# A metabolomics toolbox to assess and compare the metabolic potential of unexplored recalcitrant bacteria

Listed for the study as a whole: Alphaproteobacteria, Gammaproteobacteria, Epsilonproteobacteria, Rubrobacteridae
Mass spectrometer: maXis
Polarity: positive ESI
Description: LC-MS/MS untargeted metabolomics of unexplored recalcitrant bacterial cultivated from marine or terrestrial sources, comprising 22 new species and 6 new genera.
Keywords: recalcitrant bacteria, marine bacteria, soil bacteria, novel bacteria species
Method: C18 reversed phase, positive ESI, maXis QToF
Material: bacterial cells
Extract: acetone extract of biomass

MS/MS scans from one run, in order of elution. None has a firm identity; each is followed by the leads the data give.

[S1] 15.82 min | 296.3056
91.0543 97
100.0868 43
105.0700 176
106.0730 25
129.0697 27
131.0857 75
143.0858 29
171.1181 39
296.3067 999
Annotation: Best ion formula, uncertain: C18H38N3+. Estimated probability 0.65.
Assigned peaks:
  91.0543: C7H7+
  100.0868: C4H10N3+
  105.0700: C8H9+
  131.0857: C10H11+
  296.3067: precursor

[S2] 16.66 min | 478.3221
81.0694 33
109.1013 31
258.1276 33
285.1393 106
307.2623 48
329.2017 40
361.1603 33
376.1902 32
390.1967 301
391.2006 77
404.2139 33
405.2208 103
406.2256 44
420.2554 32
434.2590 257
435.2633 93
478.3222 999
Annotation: Best ion formula, uncertain: C33H40N3+.

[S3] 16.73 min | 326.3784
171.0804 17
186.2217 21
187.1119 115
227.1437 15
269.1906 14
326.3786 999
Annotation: Best ion formula, uncertain: C22H48N+.

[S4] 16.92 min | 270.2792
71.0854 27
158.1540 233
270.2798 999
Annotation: The ion is C17H36NO+. Estimated probability 0.99.
Assigned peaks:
  71.0854: C5H11+
  158.1540: C9H20NO+
  270.2798: precursor

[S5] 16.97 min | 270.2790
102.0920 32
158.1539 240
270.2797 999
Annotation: C17H36NO+; most likely C17H35NO as [M+H]+. No structure assigned. Estimated probability 0.98.
Chance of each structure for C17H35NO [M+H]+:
  N-octylnonanamide, CCCCCCCCNC(=O)CCCCCCCC: 14%
  N-(2-ethylhexyl)-3,5,5-trimethylhexanamide, CCCCC(CC)CNC(=O)CC(C)CC(C)(C)C: 9%
  7-methyl-N-octyloctanamide, CCCCCCCCNC(=O)CCCCCC(C)C: 6%
  other: 71%
Assigned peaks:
  102.0920: C5H12NO+
  158.1539: C9H20NO+
  270.2797: precursor

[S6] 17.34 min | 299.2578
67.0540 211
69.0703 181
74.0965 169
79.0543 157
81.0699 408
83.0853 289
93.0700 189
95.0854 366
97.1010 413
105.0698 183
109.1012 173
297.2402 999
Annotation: C18H35O3+; most likely C18H34O3 as [M+H]+. No structure assigned. Estimated probability 0.76.
Assigned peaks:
  67.0540: C5H7+
  69.0703: C5H9+
  79.0543: C6H7+
  81.0699: C6H9+
  83.0853: C6H11+
  93.0700: C7H9+
  95.0854: C7H11+
  97.1010: C7H13+
  105.0698: C8H9+
  109.1012: C8H13+

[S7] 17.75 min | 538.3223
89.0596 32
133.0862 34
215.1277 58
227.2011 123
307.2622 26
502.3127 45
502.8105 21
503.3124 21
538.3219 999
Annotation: By mass alone: 133.0862 C6H13O3+, 89.0596 C4H9O2+. Often a marker: 133.0862 (polyethylene glycol unit), 89.0596 (polyethylene glycol unit); isomers are possible.

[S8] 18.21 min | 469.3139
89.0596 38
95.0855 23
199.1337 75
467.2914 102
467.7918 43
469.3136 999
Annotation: By mass alone: 95.0855 C7H11+, 89.0596 C4H9O2+. Often a marker: 89.0596 (polyethylene glycol unit); isomers are possible.

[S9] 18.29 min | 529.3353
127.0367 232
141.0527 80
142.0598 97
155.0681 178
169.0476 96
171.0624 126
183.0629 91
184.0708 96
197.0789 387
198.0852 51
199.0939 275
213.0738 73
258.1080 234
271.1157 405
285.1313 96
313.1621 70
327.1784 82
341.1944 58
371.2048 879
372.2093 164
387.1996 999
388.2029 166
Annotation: C26H50NaO9+; most likely C26H50O9 as [M+Na]+. No structure assigned. Estimated probability 0.77.
Chance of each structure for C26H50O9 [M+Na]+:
  CCCCCCCCC1OOC(CCCCCCCC(=O)OCCOCCOCCOCCO)O1 (in silico): 12%
  other: 88%
Assigned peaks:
  127.0367: C4H8NaO3+
  141.0527: C5H10NaO3+
  155.0681: C6H12NaO3+
  169.0476: C6H10NaO4+
  171.0624: C6H12NaO4+
  183.0629: C7H12NaO4+
  197.0789: C8H14NaO4+
  199.0939: C8H16NaO4+
  213.0738: C8H14NaO5+
  271.1157: C11H20NaO6+
  285.1313: C12H22NaO6+
  313.1621: C14H26NaO6+
  327.1784: C15H28NaO6+
  341.1944: C16H30NaO6+
  371.2048: C17H32NaO7+
  387.1996: C17H32NaO8+

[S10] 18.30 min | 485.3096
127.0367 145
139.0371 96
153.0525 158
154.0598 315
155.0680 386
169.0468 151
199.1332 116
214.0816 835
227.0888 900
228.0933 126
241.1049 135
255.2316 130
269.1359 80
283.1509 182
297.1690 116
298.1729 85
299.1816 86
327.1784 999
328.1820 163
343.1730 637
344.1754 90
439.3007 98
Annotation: Candidate ion formulas, none certain: C24H46NaO8+ (83% of fragment height).

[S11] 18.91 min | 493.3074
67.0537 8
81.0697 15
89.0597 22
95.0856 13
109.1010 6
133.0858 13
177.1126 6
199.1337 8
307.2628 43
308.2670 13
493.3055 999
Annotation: By mass alone: 133.0858 C6H13O3+, 109.1010 C8H13+, 95.0856 C7H11+, 89.0597 C4H9O2+, 81.0697 C6H9+, 67.0537 C5H7+. Often a marker: 133.0858 (polyethylene glycol unit), 89.0597 (polyethylene glycol unit); isomers are possible.

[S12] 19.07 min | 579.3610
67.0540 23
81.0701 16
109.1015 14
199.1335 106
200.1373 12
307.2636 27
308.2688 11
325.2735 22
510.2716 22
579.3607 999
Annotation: By mass alone: 109.1015 C8H13+, 81.0701 C6H9+, 67.0540 C5H7+.

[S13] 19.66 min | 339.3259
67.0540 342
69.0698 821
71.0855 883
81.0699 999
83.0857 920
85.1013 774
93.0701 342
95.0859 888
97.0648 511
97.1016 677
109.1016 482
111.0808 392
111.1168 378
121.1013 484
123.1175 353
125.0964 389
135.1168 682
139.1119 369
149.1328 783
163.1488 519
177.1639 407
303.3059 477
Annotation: A weak lead: FA 18:1 ester of butanol, C22H42O2, [M+H]+. Estimated probability 0.63.
Assigned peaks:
  67.0540: C5H7+
  69.0698: C5H9+
  71.0855: C5H11+
  81.0699: C6H9+
  83.0857: C6H11+
  85.1013: C6H13+
  93.0701: C7H9+
  95.0859: C7H11+
  97.0648: C6H9O+
  97.1016: C7H13+
  109.1016: C8H13+
  111.0808: C7H11O+
  111.1168: C8H15+
  121.1013: C9H13+
  123.1175: C9H15+
  125.0964: C8H13O+
  135.1168: C10H15+
  139.1119: C9H15O+
  149.1328: C11H17+
  163.1488: C12H19+
  177.1639: C13H21+
  303.3059: C22H39+

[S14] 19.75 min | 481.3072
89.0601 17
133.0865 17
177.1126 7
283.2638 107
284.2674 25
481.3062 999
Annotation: By mass alone: 133.0865 C6H13O3+, 89.0601 C4H9O2+. Often a marker: 133.0865 (polyethylene glycol unit), 89.0601 (polyethylene glycol unit); isomers are possible.

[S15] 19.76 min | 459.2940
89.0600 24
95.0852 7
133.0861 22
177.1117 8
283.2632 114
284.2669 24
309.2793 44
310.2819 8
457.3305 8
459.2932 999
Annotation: Candidate ion formulas, none certain: C24H43O8+ (75% of fragment height). Precursor loses C6H8O6 to 283.2632. By mass alone: 133.0861 C6H13O3+, 95.0852 C7H11+, 89.0600 C4H9O2+. Often a marker: 133.0861 (polyethylene glycol unit), 89.0600 (polyethylene glycol unit); isomers are possible.

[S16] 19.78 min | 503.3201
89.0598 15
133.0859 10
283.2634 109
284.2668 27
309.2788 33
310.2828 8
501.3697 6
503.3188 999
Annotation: Candidate ion formulas, none certain: C26H47O9+ (69% of fragment height). By mass alone: 133.0859 C6H13O3+, 89.0598 C4H9O2+.

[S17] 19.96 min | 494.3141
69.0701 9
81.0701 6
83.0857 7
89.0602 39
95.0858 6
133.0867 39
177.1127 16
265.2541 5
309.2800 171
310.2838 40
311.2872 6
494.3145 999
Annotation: By mass alone: 89.0602 C4H9O2+, 69.0701 C5H9+. Often a marker: 89.0602 (polyethylene glycol unit); isomers are possible.

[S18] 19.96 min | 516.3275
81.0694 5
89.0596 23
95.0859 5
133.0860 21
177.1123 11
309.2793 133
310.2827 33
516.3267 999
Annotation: Candidate ion formulas, none certain: C25H46N3O8+ (83% of fragment height). By mass alone: 133.0860 C6H13O3+, 89.0596 C4H9O2+. Often a marker: 133.0860 (polyethylene glycol unit), 89.0596 (polyethylene glycol unit); isomers are possible.

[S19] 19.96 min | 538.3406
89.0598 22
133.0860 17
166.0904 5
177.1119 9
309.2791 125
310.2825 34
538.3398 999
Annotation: By mass alone: 133.0860 C6H13O3+, 89.0598 C4H9O2+. Often a marker: 89.0598 (polyethylene glycol unit); isomers are possible.

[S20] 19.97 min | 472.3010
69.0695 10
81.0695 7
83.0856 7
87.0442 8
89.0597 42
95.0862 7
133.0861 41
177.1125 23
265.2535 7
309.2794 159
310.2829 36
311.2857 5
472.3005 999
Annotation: Candidate ion formulas, none certain: C23H42N3O7+ (85% of fragment height). By mass alone: 133.0861 C6H13O3+, 89.0597 C4H9O2+, 87.0442 C4H7O2+, 69.0695 C5H9+. Often a marker: 133.0861 (polyethylene glycol unit), 89.0597 (polyethylene glycol unit); isomers are possible.

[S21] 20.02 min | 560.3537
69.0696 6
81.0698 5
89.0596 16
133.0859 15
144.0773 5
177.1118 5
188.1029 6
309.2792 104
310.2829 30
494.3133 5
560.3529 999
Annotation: By mass alone: 133.0859 C6H13O3+, 89.0596 C4H9O2+, 81.0698 C6H9+, 69.0696 C5H9+. Often a marker: 89.0596 (polyethylene glycol unit); isomers are possible.

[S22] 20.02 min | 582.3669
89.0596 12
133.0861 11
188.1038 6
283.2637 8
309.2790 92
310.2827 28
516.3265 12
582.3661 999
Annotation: By mass alone: 133.0861 C6H13O3+, 89.0596 C4H9O2+.
